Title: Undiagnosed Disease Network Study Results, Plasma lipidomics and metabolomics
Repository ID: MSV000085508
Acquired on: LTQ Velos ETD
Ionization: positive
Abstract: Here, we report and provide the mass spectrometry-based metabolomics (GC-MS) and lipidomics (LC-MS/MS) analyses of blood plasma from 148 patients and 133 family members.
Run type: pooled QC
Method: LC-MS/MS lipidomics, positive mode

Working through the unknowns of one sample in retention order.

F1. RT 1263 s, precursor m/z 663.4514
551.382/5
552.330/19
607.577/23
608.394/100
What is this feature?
The ion is C42H64O4P+. This scan alone may not settle the call.

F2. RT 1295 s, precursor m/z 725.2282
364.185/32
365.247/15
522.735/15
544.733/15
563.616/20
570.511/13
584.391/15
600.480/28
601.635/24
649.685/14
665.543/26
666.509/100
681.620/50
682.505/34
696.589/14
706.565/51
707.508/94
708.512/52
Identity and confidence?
Best ion formula, uncertain: C33H41O18+. This scan alone may not settle the call. Some main peaks are unassigned, so the spectrum may be mixed.

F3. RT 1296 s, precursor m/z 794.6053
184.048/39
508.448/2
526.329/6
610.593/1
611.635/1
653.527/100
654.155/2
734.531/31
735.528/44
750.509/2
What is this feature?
Best ion formula, uncertain: C46H85NO7P+. This scan alone may not settle the call.

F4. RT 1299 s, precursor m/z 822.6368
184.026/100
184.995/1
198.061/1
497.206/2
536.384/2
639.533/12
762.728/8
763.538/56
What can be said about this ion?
Best ion formula, uncertain: C48H89NO7P+. This scan alone may not settle the call.

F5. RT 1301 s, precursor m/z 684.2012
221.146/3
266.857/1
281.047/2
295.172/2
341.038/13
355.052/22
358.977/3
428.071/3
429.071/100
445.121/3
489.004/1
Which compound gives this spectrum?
Reads as siloxane background ion. This scan alone may not settle the call. Estimated probability 0.93.

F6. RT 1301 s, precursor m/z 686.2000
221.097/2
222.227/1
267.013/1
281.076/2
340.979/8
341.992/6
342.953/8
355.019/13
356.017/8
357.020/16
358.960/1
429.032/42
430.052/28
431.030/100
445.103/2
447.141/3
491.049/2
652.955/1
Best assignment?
Reads as siloxane background ion. This scan alone may not settle the call. Estimated probability 0.93.

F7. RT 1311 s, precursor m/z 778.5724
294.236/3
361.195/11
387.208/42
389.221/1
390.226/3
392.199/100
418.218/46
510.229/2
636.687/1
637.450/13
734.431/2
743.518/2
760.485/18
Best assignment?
The ion is C45H81NO7P+. Likely class: Glycerophospholipids. This scan alone may not settle the call. Estimated probability 0.97.

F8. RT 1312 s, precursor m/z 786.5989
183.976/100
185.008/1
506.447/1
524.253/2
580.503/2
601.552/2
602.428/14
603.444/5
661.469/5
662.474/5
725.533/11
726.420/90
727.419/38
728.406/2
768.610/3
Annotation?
Best ion formula, uncertain: C44H85NO8P+. Some main peaks are unassigned, so the spectrum may be mixed.

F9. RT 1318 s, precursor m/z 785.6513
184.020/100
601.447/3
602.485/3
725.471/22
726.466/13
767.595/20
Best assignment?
The ion is C45H90N2O6P+. This scan alone may not settle the call.

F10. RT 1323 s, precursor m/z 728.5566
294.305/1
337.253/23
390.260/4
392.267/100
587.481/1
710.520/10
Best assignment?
Best ion formula, uncertain: C41H79NO7P+. This scan alone may not settle the call.

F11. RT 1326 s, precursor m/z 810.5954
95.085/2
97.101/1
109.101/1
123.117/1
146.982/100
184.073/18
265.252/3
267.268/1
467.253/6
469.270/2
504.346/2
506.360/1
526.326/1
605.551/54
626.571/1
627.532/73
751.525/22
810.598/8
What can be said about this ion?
Mass differences fit C3H9N to 751.525. The ion is C44H86NNaO8P+. This scan alone may not settle the call. Estimated probability 0.92.

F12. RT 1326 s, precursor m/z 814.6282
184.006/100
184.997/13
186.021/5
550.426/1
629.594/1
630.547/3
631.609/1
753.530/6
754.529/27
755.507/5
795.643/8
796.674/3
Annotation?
Best ion formula, uncertain: C46H89NO8P+. This scan alone may not settle the call.

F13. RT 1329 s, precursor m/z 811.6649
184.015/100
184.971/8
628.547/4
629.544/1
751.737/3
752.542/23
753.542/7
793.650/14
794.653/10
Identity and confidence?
Probably SM 42:3;O2, C47H91N2O6P, as [M+H]+. This scan alone may not settle the call. Estimated probability 0.75.

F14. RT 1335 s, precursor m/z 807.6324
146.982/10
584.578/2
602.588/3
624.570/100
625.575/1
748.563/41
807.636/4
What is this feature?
Mass differences fit C3H9N to 748.563. Tentatively the lipid SM 40:2;O2 (C45H89N2O6P, [M+Na]+). Estimated probability 0.51.

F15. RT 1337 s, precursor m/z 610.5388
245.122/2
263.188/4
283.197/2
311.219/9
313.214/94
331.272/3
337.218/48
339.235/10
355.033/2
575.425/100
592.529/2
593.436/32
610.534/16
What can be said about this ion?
The ion is C37H72NO5+. This scan alone may not settle the call. Some main peaks are unassigned, so the spectrum may be mixed.

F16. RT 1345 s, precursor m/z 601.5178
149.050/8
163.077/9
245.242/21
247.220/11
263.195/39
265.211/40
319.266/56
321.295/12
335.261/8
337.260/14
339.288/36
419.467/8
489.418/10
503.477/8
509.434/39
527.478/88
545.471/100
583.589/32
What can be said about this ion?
Best ion formula, uncertain: C39H69O4+. This scan alone may not settle the call.

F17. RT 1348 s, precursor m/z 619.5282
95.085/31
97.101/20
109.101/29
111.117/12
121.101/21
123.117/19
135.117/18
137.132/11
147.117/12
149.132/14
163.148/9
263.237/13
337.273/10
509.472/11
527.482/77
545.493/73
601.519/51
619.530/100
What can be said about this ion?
Mass differences fit H2O to 601.519. Likely formula C39H70O5 ([M+H]+, ion C39H71O5+). Estimated probability 0.85.

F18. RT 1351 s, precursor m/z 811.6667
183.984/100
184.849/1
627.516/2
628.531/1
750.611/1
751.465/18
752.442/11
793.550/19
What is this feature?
The ion is C47H92N2O6P+. This scan alone may not settle the call. Some main peaks are unassigned, so the spectrum may be mixed.

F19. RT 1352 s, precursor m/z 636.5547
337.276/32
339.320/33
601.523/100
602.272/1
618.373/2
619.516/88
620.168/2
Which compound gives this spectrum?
Best ion formula, uncertain: C39H74NO5+.

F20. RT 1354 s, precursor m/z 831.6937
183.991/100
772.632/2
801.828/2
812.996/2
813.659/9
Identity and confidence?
Likely formula C47H95N2O7P ([M+H]+, ion C47H96N2O7P+). This scan alone may not settle the call. Estimated probability 0.77.

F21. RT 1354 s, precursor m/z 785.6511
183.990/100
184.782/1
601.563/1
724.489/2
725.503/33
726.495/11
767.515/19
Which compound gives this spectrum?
Best ion formula, uncertain: C45H90N2O6P+. This scan alone may not settle the call.

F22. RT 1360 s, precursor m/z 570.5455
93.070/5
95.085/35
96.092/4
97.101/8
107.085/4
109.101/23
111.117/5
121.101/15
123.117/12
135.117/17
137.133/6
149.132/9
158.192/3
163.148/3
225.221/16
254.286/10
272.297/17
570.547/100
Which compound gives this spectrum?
Small ions: 135.117 C10H15+, 109.101 C8H13+, 95.085 C7H11+.

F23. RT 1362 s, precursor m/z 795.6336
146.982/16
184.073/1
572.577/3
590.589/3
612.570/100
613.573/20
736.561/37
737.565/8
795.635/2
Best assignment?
Mass differences fit C3H9N to 736.561. Likely formula C44H89N2O6P ([M+Na]+, ion C44H89N2NaO6P+). Likely class: Sphingolipids. Estimated probability 0.78.

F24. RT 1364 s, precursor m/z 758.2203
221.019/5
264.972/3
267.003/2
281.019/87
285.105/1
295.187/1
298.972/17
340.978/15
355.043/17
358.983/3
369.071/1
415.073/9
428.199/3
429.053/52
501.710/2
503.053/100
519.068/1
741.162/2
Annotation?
Reads as siloxane background ion. This scan alone may not settle the call. Estimated probability 0.93.

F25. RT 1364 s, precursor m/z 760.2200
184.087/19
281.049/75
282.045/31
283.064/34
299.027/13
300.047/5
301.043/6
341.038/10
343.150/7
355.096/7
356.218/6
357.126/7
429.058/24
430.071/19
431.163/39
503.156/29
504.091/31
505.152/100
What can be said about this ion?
Reads as siloxane background ion. This scan alone may not settle the call. Estimated probability 0.90.
